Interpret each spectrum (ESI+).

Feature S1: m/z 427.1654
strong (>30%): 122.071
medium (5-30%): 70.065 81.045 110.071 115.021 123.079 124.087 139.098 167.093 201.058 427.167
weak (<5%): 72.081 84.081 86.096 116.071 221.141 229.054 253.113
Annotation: [M+H]+ of C18H26N4O6S; best candidate, uncertain: cetotiamine, CCOC(=O)OCCC(SC(=O)OCC)=C(C)N(C=O)Cc1cnc(C)nc1N. Class: Diazines. Confidence 0.57. RT 181 s.
Peaks:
  427.167 C18H27N4O6S+ (precursor)
  253.113 C11H17N4OS+ loss of C7H10O5
  201.058 C9H13O3S+
  167.093 C7H11N4O+
  139.098 C6H11N4+
  124.087 C6H10N3+
  123.079 C6H9N3+•
  122.071 C6H8N3+
  116.071 C5H10NO2+
  115.021 C5H7OS+
  110.071 C5H8N3+
  81.045 C4H5N2+
  72.081 C4H10N+
  70.065 C4H8N+
Possible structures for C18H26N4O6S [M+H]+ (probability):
  cetotiamine, CCOC(=O)OCCC(SC(=O)OCC)=C(C)N(C=O)Cc1cnc(C)nc1N: 57%
  something else: 43%

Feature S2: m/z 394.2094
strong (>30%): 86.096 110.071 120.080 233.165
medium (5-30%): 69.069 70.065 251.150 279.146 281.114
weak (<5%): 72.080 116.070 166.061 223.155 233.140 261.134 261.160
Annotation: Ion formula probably C18H28N5O5+. Confidence 0.61. RT 186 s.
Peaks:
  281.114 C13H17N2O5+ loss of C5H11N3
  279.146 C13H19N4O3+ loss of C5H9NO2
  261.134 C13H17N4O2+ loss of C5H11NO3
  251.150 C12H19N4O2+ loss of C6H9NO3
  233.165 C14H21N2O+ loss of C4H7N3O4
  166.061 C7H8N3O2+
  120.080 C8H10N+
  110.071 C5H8N3+
  86.096 C5H12N+
  72.080 C4H10N+
  70.065 C4H8N+
  69.069 C5H9+

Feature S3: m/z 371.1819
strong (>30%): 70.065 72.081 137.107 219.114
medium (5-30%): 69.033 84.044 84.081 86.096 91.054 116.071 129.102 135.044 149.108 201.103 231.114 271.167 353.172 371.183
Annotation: Ion formula probably C17H27N2O7+. Confidence 0.54. RT 189 s.
Peaks:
  371.183 C17H27N2O7+ (precursor)
  219.114 C12H15N2O2+ loss of C5H12O5
  201.103 C12H13N2O+ loss of C5H14O6
  149.108 C9H13N2+
  137.107 C8H13N2+
  135.044 C8H7O2+
  129.102 C6H13N2O+
  116.071 C5H10NO2+
  91.054 C7H7+
  86.096 C5H12N+
  84.081 C5H10N+
  84.044 C4H6NO+
  72.081 C4H10N+
  70.065 C4H8N+
  69.033 C4H5O+

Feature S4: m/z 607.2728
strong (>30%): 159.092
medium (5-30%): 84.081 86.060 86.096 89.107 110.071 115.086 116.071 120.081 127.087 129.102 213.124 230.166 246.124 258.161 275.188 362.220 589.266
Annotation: By mass alone: 159.092 C10H11N2+, 129.102 C6H13N2O+, 127.087 C6H11N2O+, 120.081 C8H10N+, 116.071 C5H10NO2+, 115.086 C5H11N2O+, 110.071 C5H8N3+, 89.107 C4H13N2+, 86.096 C5H12N+, 86.060 C4H8NO+, 84.081 C5H10N+. Formula candidates: C26H43N2O14+ (score 0.44, explains 88%). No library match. RT 191 s.

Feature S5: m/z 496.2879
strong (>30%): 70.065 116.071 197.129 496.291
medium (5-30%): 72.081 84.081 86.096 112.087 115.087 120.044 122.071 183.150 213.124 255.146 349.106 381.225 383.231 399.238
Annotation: By mass alone: 122.071 C6H8N3+, 116.071 C5H10NO2+, 115.087 C5H11N2O+, 112.087 C5H10N3+, 86.096 C5H12N+, 84.081 C5H10N+, 72.081 C4H10N+, 70.065 C4H8N+. No confident formula. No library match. RT 193 s.

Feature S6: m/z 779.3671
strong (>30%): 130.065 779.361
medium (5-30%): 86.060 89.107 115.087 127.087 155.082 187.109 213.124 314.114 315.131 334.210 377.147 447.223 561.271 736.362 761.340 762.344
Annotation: By mass alone: 155.082 C7H11N2O2+, 130.065 C9H8N+, 127.087 C6H11N2O+, 115.087 C5H11N2O+, 89.107 C4H13N2+, 86.060 C4H8NO+. No confident formula. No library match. RT 196 s.

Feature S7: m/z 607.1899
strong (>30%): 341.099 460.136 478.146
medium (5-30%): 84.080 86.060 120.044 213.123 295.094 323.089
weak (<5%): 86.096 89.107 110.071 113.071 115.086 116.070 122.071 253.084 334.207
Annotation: Mass differences fit C5H7NO3 to 478.146. By mass alone: 120.044 C7H6NO+, 86.060 C4H8NO+, 84.080 C5H10N+. No confident formula. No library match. RT 197 s.

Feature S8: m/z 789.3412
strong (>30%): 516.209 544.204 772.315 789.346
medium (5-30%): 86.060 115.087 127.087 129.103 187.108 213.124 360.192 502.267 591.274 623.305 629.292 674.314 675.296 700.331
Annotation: Mass differences fit NH3 to 772.315. By mass alone: 129.103 C6H13N2O+, 127.087 C6H11N2O+, 115.087 C5H11N2O+, 86.060 C4H8NO+. No confident formula. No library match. RT 198 s.

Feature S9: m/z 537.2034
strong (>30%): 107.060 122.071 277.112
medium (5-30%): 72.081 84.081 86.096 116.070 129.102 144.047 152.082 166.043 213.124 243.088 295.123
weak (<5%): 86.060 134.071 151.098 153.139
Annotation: By mass alone: 152.082 C7H10N3O+, 129.102 C6H13N2O+, 122.071 C6H8N3+, 116.070 C5H10NO2+, 107.060 C6H7N2+, 86.096 C5H12N+, 84.081 C5H10N+, 72.081 C4H10N+. No confident formula. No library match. RT 202 s.

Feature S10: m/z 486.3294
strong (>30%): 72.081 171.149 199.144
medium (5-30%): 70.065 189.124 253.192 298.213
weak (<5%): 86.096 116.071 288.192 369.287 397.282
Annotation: Ion formula probably C23H44N5O6+. Confidence 0.55. RT 204 s.
Peaks:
  298.213 C15H28N3O3+ loss of C8H16N2O3
  288.192 C13H26N3O4+ loss of C10H18N2O2
  253.192 C14H25N2O2+
  199.144 C10H19N2O2+
  189.124 C8H17N2O3+
  171.149 C9H19N2O+
  72.081 C4H10N+
  70.065 C4H8N+
Possible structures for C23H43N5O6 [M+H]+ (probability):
  CC(C)CC(NC(=O)C(NC(=O)C(NC(=O)C(NC(=O)CN)C(C)C)C(C)C)C(C)C)C(=O)O (in silico): 10%
  something else: 90%

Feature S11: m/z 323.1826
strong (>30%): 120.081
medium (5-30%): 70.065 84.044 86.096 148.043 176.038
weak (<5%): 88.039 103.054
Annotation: By mass alone: 120.081 C8H10N+, 86.096 C5H12N+, 84.044 C4H6NO+, 70.065 C4H8N+. Formula candidates: C14H31N2O2S2+ (score 0.22, explains 84%). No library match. RT 204 s.

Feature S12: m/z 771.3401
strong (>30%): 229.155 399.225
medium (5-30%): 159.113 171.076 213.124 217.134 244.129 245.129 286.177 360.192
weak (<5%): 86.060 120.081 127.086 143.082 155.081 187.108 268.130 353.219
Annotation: By mass alone: 171.076 C7H11N2O3+, 159.113 C7H15N2O2+. No confident formula. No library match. RT 205 s.

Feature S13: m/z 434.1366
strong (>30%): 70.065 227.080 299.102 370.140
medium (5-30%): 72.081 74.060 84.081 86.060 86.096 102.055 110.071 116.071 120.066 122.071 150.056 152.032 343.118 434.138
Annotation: By mass alone: 122.071 C6H8N3+, 120.066 C4H10NO3+, 116.071 C5H10NO2+, 110.071 C5H8N3+, 102.055 C4H8NO2+, 86.096 C5H12N+, 86.060 C4H8NO+, 84.081 C5H10N+, 74.060 C3H8NO+, 72.081 C4H10N+, 70.065 C4H8N+. No confident formula. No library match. RT 205 s.

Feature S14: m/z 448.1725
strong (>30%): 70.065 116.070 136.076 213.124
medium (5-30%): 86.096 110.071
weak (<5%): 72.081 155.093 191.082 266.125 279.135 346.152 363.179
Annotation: Ion formula probably C21H26N3O8+. Confidence 0.72. RT 207 s.
Peaks:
  213.124 C10H17N2O3+
  191.082 C10H11N2O2+
  136.076 C8H10NO+
  116.070 C5H10NO2+
  110.071 C5H8N3+
  86.096 C5H12N+
  70.065 C4H8N+

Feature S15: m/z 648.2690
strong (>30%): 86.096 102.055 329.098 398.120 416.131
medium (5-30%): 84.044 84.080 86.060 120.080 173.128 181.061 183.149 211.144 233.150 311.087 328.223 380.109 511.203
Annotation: By mass alone: 120.080 C8H10N+, 102.055 C4H8NO2+, 86.096 C5H12N+, 86.060 C4H8NO+, 84.080 C5H10N+, 84.044 C4H6NO+. No confident formula. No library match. RT 207 s.

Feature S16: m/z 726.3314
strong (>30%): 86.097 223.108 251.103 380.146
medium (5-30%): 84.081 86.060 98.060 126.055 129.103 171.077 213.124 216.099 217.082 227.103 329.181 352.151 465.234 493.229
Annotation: By mass alone: 129.103 C6H13N2O+, 126.055 C6H8NO2+, 98.060 C5H8NO+, 86.097 C5H12N+, 86.060 C4H8NO+, 84.081 C5H10N+. No confident formula. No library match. RT 208 s.

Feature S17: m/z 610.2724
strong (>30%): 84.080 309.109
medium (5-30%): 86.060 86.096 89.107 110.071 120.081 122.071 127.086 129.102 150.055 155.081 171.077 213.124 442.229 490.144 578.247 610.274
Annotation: By mass alone: 171.077 C7H11N2O3+, 127.086 C6H11N2O+, 122.071 C6H8N3+, 120.081 C8H10N+, 110.071 C5H8N3+, 89.107 C4H13N2+, 86.096 C5H12N+, 86.060 C4H8NO+, 84.080 C5H10N+. No confident formula. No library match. RT 208 s.

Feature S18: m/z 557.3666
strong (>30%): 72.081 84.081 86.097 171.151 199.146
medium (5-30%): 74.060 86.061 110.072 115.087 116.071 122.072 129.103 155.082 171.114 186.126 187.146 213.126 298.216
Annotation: By mass alone: 155.082 C7H11N2O2+, 86.097 C5H12N+, 86.061 C4H8NO+, 84.081 C5H10N+, 74.060 C3H8NO+, 72.081 C4H10N+. No confident formula. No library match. RT 209 s.

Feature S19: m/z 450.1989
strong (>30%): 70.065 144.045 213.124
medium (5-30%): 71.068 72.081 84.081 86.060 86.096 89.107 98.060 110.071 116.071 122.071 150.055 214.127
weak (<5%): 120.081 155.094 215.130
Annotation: By mass alone: 122.071 C6H8N3+, 116.071 C5H10NO2+, 110.071 C5H8N3+, 98.060 C5H8NO+, 89.107 C4H13N2+, 86.096 C5H12N+, 86.060 C4H8NO+, 84.081 C5H10N+, 72.081 C4H10N+, 70.065 C4H8N+. Formula candidates: C20H28N5O7+ (score 0.30, explains 87%). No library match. RT 209 s.

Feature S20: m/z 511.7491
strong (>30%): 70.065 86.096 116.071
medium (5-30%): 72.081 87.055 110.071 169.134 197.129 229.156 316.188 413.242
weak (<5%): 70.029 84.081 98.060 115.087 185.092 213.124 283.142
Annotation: By mass alone: 169.134 C9H17N2O+, 116.071 C5H10NO2+, 110.071 C5H8N3+, 87.055 C3H7N2O+, 86.096 C5H12N+, 72.081 C4H10N+, 70.065 C4H8N+. No confident formula. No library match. RT 211 s.

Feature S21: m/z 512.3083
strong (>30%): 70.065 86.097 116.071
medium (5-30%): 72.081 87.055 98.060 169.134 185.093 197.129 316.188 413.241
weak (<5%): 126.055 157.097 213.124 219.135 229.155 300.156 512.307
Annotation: Ion C24H42N5O7+, likely [M+H]+ of C24H41N5O7; structure open. A better scan would help confirm this. Confidence 0.86. RT 211 s.
Peaks:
  512.307 C24H42N5O7+ (precursor)
  316.188 C14H26N3O5+ loss of C10H16N2O2
  219.135 C9H19N2O4+
  197.129 C10H17N2O2+
  185.093 C8H13N2O3+
  169.134 C9H17N2O+
  126.055 C6H8NO2+
  116.071 C5H10NO2+
  98.060 C5H8NO+
  87.055 C3H7N2O+
  86.097 C5H12N+
  72.081 C4H10N+
  70.065 C4H8N+

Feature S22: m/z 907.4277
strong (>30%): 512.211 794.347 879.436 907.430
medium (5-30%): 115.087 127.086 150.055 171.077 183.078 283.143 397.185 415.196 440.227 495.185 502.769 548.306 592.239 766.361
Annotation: By mass alone: 171.077 C7H11N2O3+, 127.086 C6H11N2O+, 115.087 C5H11N2O+. No confident formula. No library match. RT 211 s.

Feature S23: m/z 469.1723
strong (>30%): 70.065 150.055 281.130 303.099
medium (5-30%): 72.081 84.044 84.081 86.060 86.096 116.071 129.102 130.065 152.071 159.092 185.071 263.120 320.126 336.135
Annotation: By mass alone: 159.092 C10H11N2+, 152.071 C8H10NO2+, 130.065 C9H8N+, 129.102 C6H13N2O+, 116.071 C5H10NO2+, 86.096 C5H12N+, 86.060 C4H8NO+, 84.081 C5H10N+, 84.044 C4H6NO+, 72.081 C4H10N+, 70.065 C4H8N+. No confident formula. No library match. RT 211 s.

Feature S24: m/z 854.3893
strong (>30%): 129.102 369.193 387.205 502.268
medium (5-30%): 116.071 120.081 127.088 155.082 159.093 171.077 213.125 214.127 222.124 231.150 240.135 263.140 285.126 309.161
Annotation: By mass alone: 171.077 C7H11N2O3+, 155.082 C7H11N2O2+, 129.102 C6H13N2O+, 120.081 C8H10N+, 116.071 C5H10NO2+. No confident formula. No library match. RT 214 s.

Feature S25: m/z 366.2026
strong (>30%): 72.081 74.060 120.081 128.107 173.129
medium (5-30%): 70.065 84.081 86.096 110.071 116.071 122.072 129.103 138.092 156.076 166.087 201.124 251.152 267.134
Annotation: [M+H]+ of C18H27N3O5; a weak lead is Thr-Val-Phe, CC(C)C(NC(=O)C(N)C(C)O)C(=O)NC(Cc1ccccc1)C(=O)O or something close to it. Class: Polypeptides. Confidence 0.52. RT 217 s.
Peaks:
  267.134 C13H19N2O4+ loss of C5H9NO
  201.124 C9H17N2O3+ loss of C9H11NO2
  173.129 C8H17N2O2+ loss of C10H11NO3
  166.087 C9H12NO2+
  156.076 C6H10N3O2+
  138.092 C8H12NO+
  129.103 C6H13N2O+
  128.107 C7H14NO+
  122.072 C6H8N3+
  120.081 C8H10N+
  116.071 C5H10NO2+
  110.071 C5H8N3+
  86.096 C5H12N+
  84.081 C5H10N+
  74.060 C3H8NO+
  72.081 C4H10N+
  70.065 C4H8N+
Possible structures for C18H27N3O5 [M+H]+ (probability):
  Val-Thr-Phe, CC(C)C(N)C(=O)NC(C(=O)NC(Cc1ccccc1)C(=O)O)C(C)O: 26%
  Thr-Val-Phe, CC(C)C(NC(=O)C(N)C(C)O)C(=O)NC(Cc1ccccc1)C(=O)O: 8%
  something else: 66%

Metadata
Source: Burkholderia
Mass spectrometer: Orbitrap ID-X
Method: Orbitrap ID-X LC-MS/MS
Extract: XAD resin
Title: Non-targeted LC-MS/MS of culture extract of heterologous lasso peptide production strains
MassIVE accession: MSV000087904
